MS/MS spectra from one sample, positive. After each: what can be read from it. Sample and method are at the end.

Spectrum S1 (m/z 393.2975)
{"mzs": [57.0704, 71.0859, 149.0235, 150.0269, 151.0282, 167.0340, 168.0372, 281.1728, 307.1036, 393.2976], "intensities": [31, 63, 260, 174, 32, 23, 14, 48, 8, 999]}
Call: Composition C22H42NaO4+; not identified further. It comes off at 7.5 min.

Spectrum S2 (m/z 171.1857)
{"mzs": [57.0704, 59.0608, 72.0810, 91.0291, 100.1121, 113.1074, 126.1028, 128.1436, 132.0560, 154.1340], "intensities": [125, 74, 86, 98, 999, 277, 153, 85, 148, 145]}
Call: C10H23N2+; most likely C10H22N2 as [M+H]+. No structure assigned. Estimated probability 0.77. It comes off at 7.3 min.
Peak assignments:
57.0704 C4H9+
59.0608 C2H7N2+
72.0810 C4H10N+ (C6H13N lost)
100.1121 C6H14N+ (C4H9N lost)
113.1074 C6H13N2+ (C4H10 lost)
128.1436 C8H18N+ (C2H5N lost)

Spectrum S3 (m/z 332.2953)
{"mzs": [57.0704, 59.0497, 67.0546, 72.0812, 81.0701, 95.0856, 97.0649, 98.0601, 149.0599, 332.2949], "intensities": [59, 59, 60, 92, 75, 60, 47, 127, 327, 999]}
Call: Composition C22H38NO+; not identified further. Estimated probability 1.00. It comes off at 7.1 min.
Peak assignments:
57.0704 C4H9+
59.0497 C3H7O+
67.0546 C5H7+
72.0812 C4H10N+
81.0701 C6H9+
95.0856 C7H11+
97.0649 C6H9O+
98.0601 C5H8NO+
332.2949 C22H38NO+ precursor

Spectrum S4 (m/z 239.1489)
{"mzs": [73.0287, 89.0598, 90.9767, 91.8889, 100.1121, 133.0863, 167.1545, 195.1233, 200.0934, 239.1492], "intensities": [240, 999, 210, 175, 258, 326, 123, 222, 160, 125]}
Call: [M+H]+ of C10H22O6; a weak lead is pentaethylene glycol, OCCOCCOCCOCCOCCO or something close to it. Estimated probability 0.58. It comes off at 7.4 min.
Structure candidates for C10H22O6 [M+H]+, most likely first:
pentaethylene glycol, OCCOCCOCCOCCOCCO 0.43
other 0.57
Peak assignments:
73.0287 C3H5O2+
89.0598 C4H9O2+
133.0863 C6H13O3+
195.1233 C8H19O5+ (C2H4O lost)
239.1492 C10H23O6+ precursor

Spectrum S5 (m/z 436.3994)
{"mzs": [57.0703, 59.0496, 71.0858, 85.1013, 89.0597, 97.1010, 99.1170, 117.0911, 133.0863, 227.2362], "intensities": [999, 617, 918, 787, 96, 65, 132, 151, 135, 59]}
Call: [M+NH4]+ of C24H50O5; a weak lead is CCCCCCCCCCCCOCC(C)OCC(C)OCC(C)OCC(C)O or something close to it. Class: Organooxygen compounds. Estimated probability 0.56. It comes off at 7.3 min.
Structure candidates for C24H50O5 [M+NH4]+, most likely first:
CCCCCCCCCCCCOCC(C)OCC(C)OCC(C)OCC(C)O 0.56
2-[2-[2-(2-dodecoxypropoxy)propoxy]propoxy]propan-1-ol, CCCCCCCCCCCCOC(C)COC(C)COC(C)COC(C)CO 0.21
other 0.23
Peak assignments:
57.0703 C4H9+
59.0496 C3H7O+
71.0858 C5H11+
85.1013 C6H13+
97.1010 C7H13+
99.1170 C7H15+
117.0911 C6H13O2+

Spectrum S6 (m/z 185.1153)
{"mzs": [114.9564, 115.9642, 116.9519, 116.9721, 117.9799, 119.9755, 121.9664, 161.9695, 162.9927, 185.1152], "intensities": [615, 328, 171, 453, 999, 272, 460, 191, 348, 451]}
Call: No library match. Formula: undetermined. It comes off at 7.1 min.

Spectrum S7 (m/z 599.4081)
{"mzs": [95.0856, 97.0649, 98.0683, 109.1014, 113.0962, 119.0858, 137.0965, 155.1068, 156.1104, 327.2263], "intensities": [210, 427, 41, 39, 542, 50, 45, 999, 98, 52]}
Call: Tentative composition C40H55O4+. Estimated probability 0.67. It comes off at 7.1 min.
Peak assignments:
95.0856 C7H11+
97.0649 C6H9O+
113.0962 C7H13O+
119.0858 C9H11+
137.0965 C9H13O+
155.1068 C9H15O2+

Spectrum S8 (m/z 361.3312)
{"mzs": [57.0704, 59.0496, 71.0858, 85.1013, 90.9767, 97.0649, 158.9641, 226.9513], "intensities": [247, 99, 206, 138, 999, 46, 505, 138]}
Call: Tentative composition C21H45O4+. Much of the strong signal is not assigned to this ion. It comes off at 7.1 min.

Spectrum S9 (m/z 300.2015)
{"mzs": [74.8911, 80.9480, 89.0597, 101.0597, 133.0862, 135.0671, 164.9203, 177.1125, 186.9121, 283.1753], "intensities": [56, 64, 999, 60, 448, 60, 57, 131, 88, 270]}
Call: [M+NH4]+ of C12H26O7, probably Hexaethylene glycol, OCCOCCOCCOCCOCCOCCO. Class: Organooxygen compounds. This scan alone may not settle the call. Estimated probability 0.90. It comes off at 7.3 min.
Structure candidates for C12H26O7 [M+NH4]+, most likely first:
Hexaethylene glycol, OCCOCCOCCOCCOCCOCCO 0.90
other 0.10
Peak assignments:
89.0597 C4H9O2+ (*CCOCCO)
101.0597 C5H9O2+
133.0862 C6H13O3+ (*CCOCCOCCO)
283.1753 C12H27O7+ (NH3 lost)

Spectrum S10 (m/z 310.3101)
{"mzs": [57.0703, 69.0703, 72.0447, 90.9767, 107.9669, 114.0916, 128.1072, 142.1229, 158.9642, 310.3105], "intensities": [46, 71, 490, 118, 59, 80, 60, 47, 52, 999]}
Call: Tentative composition C20H40NO+. Estimated probability 0.83. It comes off at 7.3 min.
Peak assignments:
57.0703 C4H9+
69.0703 C5H9+
72.0447 C3H6NO+
114.0916 C6H12NO+
128.1072 C7H14NO+
142.1229 C8H16NO+
310.3105 C20H40NO+ precursor

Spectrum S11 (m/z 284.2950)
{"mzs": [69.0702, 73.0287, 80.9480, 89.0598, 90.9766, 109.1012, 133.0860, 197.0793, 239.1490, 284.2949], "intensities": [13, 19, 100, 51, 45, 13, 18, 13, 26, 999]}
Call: Tentative composition C18H38NO+. It comes off at 7.2 min.

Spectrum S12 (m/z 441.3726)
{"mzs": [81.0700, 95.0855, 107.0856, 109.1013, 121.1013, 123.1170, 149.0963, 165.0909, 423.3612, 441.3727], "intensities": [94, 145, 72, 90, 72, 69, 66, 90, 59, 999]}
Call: C30H49O2+; most likely C30H48O2 as [M+H]+. No structure assigned. Class: Prenol lipids. This scan alone may not settle the call. Estimated probability 0.77. It comes off at 7.4 min.
Structure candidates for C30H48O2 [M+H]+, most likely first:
11-oxo-alpha-amyrin, CC1CCC2(C)CCC3(C)C(=CC(=O)C4C5(C)CCC(O)C(C)(C)C5CCC43C)C2C1C 0.07
11-oxo-beta-amyrin, CC1(C)CCC2(C)CCC3(C)C(=CC(=O)C4C5(C)CCC(O)C(C)(C)C5CCC43C)C2C1 0.07
other 0.86
Peak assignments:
81.0700 C6H9+
95.0855 C7H11+
107.0856 C8H11+
109.1013 C8H13+
121.1013 C9H13+
123.1170 C9H15+
149.0963 C10H13O+
165.0909 C10H13O2+
441.3727 C30H49O2+ precursor

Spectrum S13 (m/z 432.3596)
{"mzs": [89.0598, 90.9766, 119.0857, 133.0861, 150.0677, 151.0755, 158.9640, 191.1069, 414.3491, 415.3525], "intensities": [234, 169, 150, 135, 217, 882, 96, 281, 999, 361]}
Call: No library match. Formula: undetermined. Losses from the precursor: H2O to 414.3491. Small ions: 133.0861 C6H13O3+, 119.0857 C9H11+, 89.0598 C4H9O2+. Possible markers: 89.0598 (polyethylene glycol unit). It comes off at 7.2 min.

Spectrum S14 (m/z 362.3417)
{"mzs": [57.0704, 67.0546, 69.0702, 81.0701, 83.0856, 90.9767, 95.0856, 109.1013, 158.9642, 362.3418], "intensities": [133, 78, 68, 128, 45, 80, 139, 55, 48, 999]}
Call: C24H44NO+; most likely C24H43NO as [M+H]+. No structure assigned. Estimated probability 0.91. It comes off at 7.5 min.
Peak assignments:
57.0704 C4H9+
67.0546 C5H7+
69.0702 C5H9+
81.0701 C6H9+
83.0856 C6H11+
95.0856 C7H11+
109.1013 C8H13+
362.3418 C24H44NO+ precursor

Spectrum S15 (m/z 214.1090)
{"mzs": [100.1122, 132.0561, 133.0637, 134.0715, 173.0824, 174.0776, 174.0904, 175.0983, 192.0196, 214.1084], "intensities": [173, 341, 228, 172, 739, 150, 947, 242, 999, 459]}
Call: Composition C11H12N5+; not identified further. Estimated probability 0.96. It comes off at 7.3 min.
Peak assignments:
132.0561 C7H6N3+ (C4H6N2 lost)
133.0637 C7H7N3+•
134.0715 C7H8N3+ (C4H4N2 lost)
173.0824 C9H9N4+ (C2H3N lost)
174.0776 C8H8N5+ (C3H4 lost)
174.0904 C9H10N4+•
175.0983 C9H11N4+ (C2HN lost)
214.1084 C11H12N5+ precursor

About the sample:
Species: Homo sapiens
Instrument: Q Exactive
Study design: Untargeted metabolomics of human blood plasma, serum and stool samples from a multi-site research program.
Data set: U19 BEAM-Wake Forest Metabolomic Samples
